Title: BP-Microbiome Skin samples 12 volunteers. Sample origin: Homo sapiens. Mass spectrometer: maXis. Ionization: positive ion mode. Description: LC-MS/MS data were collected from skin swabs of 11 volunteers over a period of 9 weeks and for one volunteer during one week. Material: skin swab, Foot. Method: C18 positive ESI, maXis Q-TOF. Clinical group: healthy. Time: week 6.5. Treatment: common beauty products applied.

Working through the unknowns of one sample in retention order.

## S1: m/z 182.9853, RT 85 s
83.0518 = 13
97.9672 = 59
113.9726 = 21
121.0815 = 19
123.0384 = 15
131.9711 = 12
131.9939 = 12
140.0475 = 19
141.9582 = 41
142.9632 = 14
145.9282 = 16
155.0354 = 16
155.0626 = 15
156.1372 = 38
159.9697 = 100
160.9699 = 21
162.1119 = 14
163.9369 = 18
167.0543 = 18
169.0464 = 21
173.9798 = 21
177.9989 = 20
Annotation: Likely inorganic or metal-containing ion. This scan alone may not settle the call.

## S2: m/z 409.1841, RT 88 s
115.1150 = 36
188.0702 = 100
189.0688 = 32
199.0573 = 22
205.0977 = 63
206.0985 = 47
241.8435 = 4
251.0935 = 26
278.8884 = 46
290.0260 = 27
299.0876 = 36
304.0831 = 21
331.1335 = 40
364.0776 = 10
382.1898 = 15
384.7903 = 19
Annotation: Tentative composition C22H25N4O4+. This scan alone may not settle the call.
Annotated peaks: 188.0702 C11H10NO2+ | 189.0688 C15H9+ | 205.0977 C11H13N2O2+ | 251.0935 C14H11N4O+ loss of C8H14O3

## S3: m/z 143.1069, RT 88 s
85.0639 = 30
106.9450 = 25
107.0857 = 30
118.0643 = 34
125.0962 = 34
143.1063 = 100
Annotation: C8H15O2+; most likely C8H14O2 as [M+H]+. No structure assigned.
Annotated peaks: 85.0639 C5H9O+ loss of C3H6O | 107.0857 C8H11+ loss of 2 H2O | 125.0962 C8H13O+ loss of H2O | 143.1063 precursor
Structure candidates for C8H14O2 [M+H]+, most likely first: 3-methyl-1,4-dioxaspiro[4.4]nonane, CC1COC2(CCCC2)O1: 18% | 1-(2-methyloxolan-2-yl)prop-2-en-1-ol, C=CC(O)C1(C)CCCO1: 5% | 1-methyl-2-methylidenecyclohexane-1,4-diol, C=C1CC(O)CCC1(C)O: 4% | other: 73%

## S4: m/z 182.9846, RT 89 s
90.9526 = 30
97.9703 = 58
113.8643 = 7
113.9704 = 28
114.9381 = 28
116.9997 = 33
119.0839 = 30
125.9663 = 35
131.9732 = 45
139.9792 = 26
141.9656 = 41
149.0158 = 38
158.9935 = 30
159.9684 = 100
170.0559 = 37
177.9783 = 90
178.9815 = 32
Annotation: Likely inorganic or metal-containing ion. This scan alone may not settle the call.

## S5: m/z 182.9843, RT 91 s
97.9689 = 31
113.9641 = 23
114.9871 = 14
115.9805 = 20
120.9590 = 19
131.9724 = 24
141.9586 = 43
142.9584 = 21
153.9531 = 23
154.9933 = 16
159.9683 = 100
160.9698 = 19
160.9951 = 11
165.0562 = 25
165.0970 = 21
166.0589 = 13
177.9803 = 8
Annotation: Likely inorganic or metal-containing ion.

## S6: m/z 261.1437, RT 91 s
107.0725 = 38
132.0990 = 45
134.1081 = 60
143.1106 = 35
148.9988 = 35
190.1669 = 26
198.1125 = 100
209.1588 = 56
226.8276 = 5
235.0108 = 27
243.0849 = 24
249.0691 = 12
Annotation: Tentative composition C11H21N2O5+. This scan alone may not settle the call.

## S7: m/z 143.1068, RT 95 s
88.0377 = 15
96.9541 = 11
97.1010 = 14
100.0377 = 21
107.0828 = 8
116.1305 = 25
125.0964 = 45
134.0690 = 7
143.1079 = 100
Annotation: C8H15O2+; most likely C8H14O2 as [M+H]+. No structure assigned.

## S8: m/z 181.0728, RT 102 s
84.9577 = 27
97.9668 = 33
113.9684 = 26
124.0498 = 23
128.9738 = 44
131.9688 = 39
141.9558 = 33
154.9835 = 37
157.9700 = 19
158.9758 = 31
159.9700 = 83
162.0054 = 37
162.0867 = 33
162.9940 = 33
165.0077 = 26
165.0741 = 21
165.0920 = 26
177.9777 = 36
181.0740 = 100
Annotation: Likely inorganic or metal-containing ion. This scan alone may not settle the call.

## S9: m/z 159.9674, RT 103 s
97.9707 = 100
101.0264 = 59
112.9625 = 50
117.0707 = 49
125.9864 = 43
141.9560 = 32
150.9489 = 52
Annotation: Likely inorganic or metal-containing ion. This scan alone may not settle the call.

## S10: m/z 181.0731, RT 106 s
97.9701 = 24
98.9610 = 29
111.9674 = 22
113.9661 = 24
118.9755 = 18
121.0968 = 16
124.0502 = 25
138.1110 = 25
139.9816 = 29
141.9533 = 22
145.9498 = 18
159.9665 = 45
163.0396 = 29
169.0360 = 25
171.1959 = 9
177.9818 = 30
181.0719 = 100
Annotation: Likely inorganic or metal-containing ion. This scan alone may not settle the call.

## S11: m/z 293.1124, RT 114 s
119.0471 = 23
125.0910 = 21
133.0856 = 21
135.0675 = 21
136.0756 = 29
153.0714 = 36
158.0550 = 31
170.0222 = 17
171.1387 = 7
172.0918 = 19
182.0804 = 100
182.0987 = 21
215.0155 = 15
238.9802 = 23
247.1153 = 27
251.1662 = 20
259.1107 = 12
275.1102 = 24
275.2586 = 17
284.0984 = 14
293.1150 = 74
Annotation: Tentative composition C14H17N2O5+. This scan alone may not settle the call.

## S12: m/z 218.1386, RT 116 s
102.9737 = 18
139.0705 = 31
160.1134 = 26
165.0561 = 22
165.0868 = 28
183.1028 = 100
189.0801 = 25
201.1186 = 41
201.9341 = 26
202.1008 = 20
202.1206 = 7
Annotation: Tentative composition C10H20NO4+. Much of the strong signal is not assigned to this ion.

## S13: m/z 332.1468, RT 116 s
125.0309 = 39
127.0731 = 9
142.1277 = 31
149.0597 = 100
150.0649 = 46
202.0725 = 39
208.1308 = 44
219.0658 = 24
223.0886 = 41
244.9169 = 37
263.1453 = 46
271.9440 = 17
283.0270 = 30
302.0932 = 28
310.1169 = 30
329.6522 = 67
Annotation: Tentative composition C18H22NO5+. This scan alone may not settle the call. Much of the strong signal is not assigned to this ion.

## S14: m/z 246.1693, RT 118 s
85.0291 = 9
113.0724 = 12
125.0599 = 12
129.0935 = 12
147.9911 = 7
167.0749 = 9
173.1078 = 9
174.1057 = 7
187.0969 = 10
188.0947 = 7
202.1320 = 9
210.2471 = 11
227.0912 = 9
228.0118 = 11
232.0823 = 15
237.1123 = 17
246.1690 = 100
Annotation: Tentative composition C12H24NO4+. This scan alone may not settle the call.

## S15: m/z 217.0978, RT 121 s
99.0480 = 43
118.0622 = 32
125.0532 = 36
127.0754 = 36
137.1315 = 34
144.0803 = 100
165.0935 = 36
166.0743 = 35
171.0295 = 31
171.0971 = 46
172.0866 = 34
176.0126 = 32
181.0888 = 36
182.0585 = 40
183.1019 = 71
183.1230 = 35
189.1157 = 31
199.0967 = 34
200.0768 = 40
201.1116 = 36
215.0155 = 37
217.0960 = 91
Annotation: Tentative composition C12H13N2O2+. Much of the strong signal is not assigned to this ion.

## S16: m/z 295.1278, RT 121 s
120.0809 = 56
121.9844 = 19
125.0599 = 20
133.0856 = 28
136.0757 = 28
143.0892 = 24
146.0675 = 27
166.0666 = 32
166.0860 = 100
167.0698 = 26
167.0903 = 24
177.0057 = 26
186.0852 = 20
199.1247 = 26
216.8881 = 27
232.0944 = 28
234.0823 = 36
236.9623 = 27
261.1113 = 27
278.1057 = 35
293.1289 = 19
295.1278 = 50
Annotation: [M+H]+ of C14H18N2O5; best candidate, uncertain: Glutamylphenylalanine, NC(CCC(=O)NC(Cc1ccccc1)C(=O)O)C(=O)O.

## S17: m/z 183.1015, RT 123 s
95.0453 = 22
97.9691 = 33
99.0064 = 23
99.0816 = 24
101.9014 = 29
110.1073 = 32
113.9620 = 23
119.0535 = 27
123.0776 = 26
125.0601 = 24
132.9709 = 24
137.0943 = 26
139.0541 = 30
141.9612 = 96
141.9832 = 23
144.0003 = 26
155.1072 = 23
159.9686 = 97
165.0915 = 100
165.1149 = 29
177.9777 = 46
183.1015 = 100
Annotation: The ion is C10H15O3+. Much of the strong signal is not assigned to this ion.

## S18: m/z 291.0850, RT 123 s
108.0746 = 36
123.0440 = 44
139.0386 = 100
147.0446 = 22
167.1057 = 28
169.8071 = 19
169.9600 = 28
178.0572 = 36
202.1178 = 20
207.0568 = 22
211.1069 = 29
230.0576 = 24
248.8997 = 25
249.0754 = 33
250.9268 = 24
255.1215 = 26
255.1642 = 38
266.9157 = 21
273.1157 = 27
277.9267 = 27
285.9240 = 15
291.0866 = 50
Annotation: The ion is C15H15O6+. This scan alone may not settle the call. Much of the strong signal is not assigned to this ion.

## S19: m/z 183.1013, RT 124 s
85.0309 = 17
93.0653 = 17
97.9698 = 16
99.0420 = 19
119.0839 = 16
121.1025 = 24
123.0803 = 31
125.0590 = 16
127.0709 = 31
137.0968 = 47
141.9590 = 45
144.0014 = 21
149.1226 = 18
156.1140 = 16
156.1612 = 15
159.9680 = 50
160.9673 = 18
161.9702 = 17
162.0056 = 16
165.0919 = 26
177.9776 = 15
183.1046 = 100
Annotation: Mass differences fit CH2O2 to 137.0968, C2H4O2 to 123.0803, CH2O2 + H2O to 119.0839. Fragments with one fitting formula: 121.1025 C9H13+.

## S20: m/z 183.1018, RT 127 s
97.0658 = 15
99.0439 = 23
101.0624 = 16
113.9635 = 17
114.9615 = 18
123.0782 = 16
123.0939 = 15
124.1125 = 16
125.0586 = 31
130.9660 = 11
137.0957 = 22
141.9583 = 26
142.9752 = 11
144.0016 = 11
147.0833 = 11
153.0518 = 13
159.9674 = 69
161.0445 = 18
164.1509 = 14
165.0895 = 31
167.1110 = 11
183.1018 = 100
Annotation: The ion is C10H15O3+. Much of the strong signal is not assigned to this ion.

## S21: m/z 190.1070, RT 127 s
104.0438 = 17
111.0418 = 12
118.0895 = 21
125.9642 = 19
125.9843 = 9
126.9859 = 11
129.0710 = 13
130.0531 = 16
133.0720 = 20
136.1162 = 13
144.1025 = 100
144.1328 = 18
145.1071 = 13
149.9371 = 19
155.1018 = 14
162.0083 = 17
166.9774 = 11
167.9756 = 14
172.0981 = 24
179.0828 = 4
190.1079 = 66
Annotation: The ion is C8H16NO4+.

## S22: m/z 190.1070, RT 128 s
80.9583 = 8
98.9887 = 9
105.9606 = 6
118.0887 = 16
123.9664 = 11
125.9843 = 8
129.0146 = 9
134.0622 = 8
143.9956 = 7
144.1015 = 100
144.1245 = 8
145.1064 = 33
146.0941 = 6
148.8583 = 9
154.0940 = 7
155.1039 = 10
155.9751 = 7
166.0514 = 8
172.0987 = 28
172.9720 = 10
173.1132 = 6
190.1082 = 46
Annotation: Tentative composition C8H16NO4+.
